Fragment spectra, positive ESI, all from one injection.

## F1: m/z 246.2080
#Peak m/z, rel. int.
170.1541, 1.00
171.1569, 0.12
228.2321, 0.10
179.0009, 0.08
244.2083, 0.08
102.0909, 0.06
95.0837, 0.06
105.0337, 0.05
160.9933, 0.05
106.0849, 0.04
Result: Likely formula C13H27NO3 ([M+H]+, ion C13H28NO3+). (p = 0.85). tR 4.5 min.
Fragment ions: 102.0909: C5H12NO+; 106.0849: C4H12NO2+; 170.1541: C10H20NO+

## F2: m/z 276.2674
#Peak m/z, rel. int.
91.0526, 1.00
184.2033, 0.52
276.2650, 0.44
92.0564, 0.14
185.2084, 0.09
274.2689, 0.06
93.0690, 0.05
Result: [M]+ of C19H34N; a weak lead is Benzyl-dimethyl-decylammonium, CCCCCCCCCC[N+](C)(C)Cc1ccccc1 or something close to it. Likely class: Benzene and substituted derivatives. This scan alone may not settle the call. (p = 0.56). tR 5.6 min.
Chance of each structure for C19H34N [M]+: Benzyl-dimethyl-decylammonium, CCCCCCCCCC[N+](C)(C)Cc1ccccc1 (0.56); other (0.44)
Fragment ions: 91.0526: C7H7+; 93.0690: C7H9+

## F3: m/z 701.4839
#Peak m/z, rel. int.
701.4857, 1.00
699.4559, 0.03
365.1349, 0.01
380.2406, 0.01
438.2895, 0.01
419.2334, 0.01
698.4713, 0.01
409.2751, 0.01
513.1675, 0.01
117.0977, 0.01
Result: Formula candidates: C44H60F3N4+ (score 0.16, explains 61%). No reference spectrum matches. tR 8.4 min.

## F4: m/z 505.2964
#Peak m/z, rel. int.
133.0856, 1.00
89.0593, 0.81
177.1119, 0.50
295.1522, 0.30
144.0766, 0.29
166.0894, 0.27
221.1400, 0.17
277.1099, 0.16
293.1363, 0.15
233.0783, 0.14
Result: By mass alone: 89.0593 C4H9O2+. Possible markers: 89.0593 (polyethylene glycol unit). No formula scored well. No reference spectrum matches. tR 3.9 min.

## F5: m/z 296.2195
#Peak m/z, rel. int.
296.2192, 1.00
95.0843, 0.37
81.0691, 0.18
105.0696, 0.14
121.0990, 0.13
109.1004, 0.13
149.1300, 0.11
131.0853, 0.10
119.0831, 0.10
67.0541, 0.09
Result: Likely formula C15H31NO3 ([M+Na]+, ion C15H31NNaO3+). This ion alone may not settle the call. (p = 0.71). tR 5.3 min.
Fragment ions: 67.0541: C5H7+; 105.0696: C8H9+; 131.0853: C10H11+; 296.2192: C15H31NNaO3+ precursor

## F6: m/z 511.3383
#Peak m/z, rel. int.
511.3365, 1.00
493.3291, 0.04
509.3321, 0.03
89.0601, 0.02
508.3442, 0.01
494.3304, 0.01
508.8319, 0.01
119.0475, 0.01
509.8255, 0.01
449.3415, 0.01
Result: Mass differences fit H2O to 493.3291. Formula candidates: C32H47O5+ (score 0.51, explains 63%). Under C32H47O5+: peaks explained: 493.3291 C32H45O4+, 449.3415 C31H45O2+, 119.0475 C8H7O+. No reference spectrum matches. tR 8.1 min.

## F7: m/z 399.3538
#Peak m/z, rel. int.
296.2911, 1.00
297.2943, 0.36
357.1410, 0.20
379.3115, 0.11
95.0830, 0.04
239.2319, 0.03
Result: Tentative composition C23H47N2O3+. This scan alone may not settle the call. Much of the strong signal is not assigned to this ion. tR 6.3 min.

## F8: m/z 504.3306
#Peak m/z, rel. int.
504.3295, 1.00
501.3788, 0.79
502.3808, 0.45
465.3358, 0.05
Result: Tentative composition C29H47NO4P+. This scan alone may not settle the call. Much of the strong signal is not assigned to this ion. tR 7.7 min.

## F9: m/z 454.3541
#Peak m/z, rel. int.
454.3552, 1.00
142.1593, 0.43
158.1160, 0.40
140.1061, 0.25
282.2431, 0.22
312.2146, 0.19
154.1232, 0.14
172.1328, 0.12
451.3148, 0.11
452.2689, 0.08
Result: Formula candidates: C26H48NO5+ (score 0.62, explains 58%). Under C26H48NO5+: fragment formulas: 312.2146 C17H30NO4+, 282.2431 C17H32NO2+, 172.1328 C9H18NO2+, 158.1160 C8H16NO2+, 154.1232 C9H16NO+, 142.1593 C9H20N+, 140.1061 C8H14NO+. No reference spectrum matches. tR 5.0 min.

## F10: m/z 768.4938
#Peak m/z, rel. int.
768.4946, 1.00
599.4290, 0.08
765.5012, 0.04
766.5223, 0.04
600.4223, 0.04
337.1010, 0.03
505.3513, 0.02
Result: Tentative composition C41H70NO12+. (p = 0.39). tR 9.0 min.
Fragment ions: 505.3513: C30H49O6+; 599.4290: C37H59O6+; 600.4223: C36H58NO6+; 768.4946: C41H70NO12+ precursor

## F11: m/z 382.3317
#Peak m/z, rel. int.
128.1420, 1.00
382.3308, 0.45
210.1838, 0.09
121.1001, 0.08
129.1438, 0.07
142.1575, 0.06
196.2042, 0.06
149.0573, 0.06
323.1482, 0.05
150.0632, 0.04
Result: Formula candidates: C23H44NO3+ (score 0.69, explains 53%). Top candidate: [M+H]+ of C23H43NO3. Under C23H44NO3+: fragments: 210.1838 C13H24NO+, 196.2042 C13H26N+, 142.1575 C9H20N+, 128.1420 C8H18N+, 121.1001 C9H13+. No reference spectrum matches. tR 5.1 min.

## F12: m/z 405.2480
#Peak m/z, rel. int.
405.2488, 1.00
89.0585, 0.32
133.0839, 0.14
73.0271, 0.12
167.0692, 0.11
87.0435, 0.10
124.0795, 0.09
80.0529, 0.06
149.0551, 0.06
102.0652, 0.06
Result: By mass alone: 89.0585 C4H9O2+, 87.0435 C4H7O2+, 73.0271 C3H5O2+. Possible markers: 89.0585 (polyethylene glycol unit). No formula scored well. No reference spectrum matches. tR 3.7 min.

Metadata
Sample origin: Homo sapiens
Instrument: maXis
Material: rectal swab
Clinical group: pregnant
Method: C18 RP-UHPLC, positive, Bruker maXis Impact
Treatment: after probiotic supplement
Study: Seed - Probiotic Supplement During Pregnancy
